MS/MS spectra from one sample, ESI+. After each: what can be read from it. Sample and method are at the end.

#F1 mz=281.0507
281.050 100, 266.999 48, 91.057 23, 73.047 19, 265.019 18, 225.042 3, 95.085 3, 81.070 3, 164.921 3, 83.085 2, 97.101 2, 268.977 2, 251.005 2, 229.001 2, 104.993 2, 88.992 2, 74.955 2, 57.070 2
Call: Likely siloxane background ion. Estimated probability 0.95. Observed at 868 s.

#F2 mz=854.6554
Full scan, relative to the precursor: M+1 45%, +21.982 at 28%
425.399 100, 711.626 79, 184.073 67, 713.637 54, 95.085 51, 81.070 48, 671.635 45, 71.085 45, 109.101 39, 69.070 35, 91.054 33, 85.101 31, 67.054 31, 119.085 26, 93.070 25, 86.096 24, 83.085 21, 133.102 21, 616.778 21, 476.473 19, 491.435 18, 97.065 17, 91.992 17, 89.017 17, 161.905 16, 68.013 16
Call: Neutral losses: C2H8NO4P to 713.637. Fragments with one fitting formula: 95.085 C7H11+, 81.070 C6H9+, 71.085 C5H11+. Observed at 879 s.

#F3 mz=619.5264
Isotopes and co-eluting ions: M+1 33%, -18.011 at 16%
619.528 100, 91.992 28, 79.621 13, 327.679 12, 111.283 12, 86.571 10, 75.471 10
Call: Composition C37H72NaO5+; not identified further. Another ion of the same compound would help confirm this. Observed at 873 s.

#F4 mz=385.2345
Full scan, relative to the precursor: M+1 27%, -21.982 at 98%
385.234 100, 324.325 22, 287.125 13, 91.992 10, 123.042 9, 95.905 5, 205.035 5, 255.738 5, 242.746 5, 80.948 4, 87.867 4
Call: Tentative composition C22H34NaO4+. A better scan would help confirm this. Observed at 883 s.

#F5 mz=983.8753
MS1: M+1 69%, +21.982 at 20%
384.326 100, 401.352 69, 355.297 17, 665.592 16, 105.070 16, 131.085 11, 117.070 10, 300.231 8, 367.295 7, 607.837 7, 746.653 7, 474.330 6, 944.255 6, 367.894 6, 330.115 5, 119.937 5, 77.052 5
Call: Fragments with one fitting formula: 131.085 C10H11+, 117.070 C9H9+, 105.070 C8H9+. Observed at 880 s.

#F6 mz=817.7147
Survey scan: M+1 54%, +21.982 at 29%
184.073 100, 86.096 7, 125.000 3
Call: Ion C47H98N2O6P+, likely [M+H]+ of C47H97N2O6P; structure open. Likely class: Sphingolipids. Estimated probability 0.89. Observed at 878 s.

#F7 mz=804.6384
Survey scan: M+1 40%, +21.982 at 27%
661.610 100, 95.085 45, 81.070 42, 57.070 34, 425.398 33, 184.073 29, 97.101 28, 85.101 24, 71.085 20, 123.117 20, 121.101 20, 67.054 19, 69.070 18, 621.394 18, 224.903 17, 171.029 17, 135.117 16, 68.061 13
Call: Tentative composition C45H89NO8P+. What was isolated is the M+2 isotope of that ion. Estimated probability 0.76. Observed at 874 s.

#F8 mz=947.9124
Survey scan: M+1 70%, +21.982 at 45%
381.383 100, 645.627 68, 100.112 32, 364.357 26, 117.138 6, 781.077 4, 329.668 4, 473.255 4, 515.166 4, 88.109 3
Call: Fragments with one fitting formula: 117.138 C6H17N2+, 100.112 C6H14N+. Observed at 879 s.

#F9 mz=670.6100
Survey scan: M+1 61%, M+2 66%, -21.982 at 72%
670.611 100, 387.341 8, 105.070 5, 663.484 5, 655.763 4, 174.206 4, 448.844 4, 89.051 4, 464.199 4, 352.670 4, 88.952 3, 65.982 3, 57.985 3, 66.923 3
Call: Composition C42H81NNaO3+; not identified further. Another ion of the same compound would help confirm this. Observed at 873 s.

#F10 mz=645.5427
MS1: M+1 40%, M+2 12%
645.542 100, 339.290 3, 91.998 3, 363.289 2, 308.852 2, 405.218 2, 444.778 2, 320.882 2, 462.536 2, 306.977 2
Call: Composition C39H74NaO5+; not identified further. Another ion of the same compound would help confirm this. Observed at 877 s.

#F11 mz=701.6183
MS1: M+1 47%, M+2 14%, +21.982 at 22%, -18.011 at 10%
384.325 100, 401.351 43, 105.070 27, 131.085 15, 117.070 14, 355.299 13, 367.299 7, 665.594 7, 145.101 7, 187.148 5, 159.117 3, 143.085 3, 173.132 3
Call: Tentative composition C44H81N2O4+. Likely class: Fatty Acyls. Estimated probability 0.67. Observed at 871 s.
Candidates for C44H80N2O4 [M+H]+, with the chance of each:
CCCCCCC(O)CCCCCCCCCCC(=O)NCc1cccc(CNC(=O)CCCCCCCCCCC(O)CCCCCC)c1 (47%)
something else (53%)

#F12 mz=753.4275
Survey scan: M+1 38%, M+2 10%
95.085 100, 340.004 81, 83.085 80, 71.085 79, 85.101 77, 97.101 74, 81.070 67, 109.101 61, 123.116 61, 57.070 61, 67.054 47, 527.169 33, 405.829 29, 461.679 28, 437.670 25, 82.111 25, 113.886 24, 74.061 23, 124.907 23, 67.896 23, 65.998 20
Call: Fragments with one fitting formula: 95.085 C7H11+, 83.085 C6H11+, 71.085 C5H11+. Observed at 869 s.

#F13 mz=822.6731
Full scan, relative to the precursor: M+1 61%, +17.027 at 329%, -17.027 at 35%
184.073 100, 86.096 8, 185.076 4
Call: Tentative composition C47H94NNaO6P+. Another ion of the same compound would help confirm this. Estimated probability 0.59. Observed at 875 s.

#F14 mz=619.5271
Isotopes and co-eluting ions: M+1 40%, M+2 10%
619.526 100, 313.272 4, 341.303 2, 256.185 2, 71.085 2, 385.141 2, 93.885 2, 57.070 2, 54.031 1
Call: Composition C37H72NaO5+; not identified further. Another ion of the same compound would help confirm this. Observed at 866 s.

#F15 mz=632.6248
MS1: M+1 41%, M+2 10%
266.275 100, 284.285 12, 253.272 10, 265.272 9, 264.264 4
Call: Tentative composition C42H80NO2+. What was isolated is the M+2 isotope of that ion. Observed at 865 s.

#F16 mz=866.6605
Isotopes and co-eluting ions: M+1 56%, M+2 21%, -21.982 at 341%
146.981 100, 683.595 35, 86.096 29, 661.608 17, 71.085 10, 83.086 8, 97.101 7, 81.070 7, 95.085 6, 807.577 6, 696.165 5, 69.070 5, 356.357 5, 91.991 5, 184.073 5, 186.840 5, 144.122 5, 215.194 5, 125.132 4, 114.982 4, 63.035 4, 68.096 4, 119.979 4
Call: Likely the lipid PC 40:1 (C48H94NO8P, [M+Na]+). Another ion of the same compound would help confirm this. Estimated probability 0.82. Observed at 870 s.

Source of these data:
Organism or sample type: Homo sapiens
Acquired on: Thermo Q Exactive Orbitrap
Genotype: wild type
Material: lung cancer cells
Strain: A549
Treatment: 13C3 serine tracer
Method: reversed phase C18, positive mode
Time: 24 hours
Dataset: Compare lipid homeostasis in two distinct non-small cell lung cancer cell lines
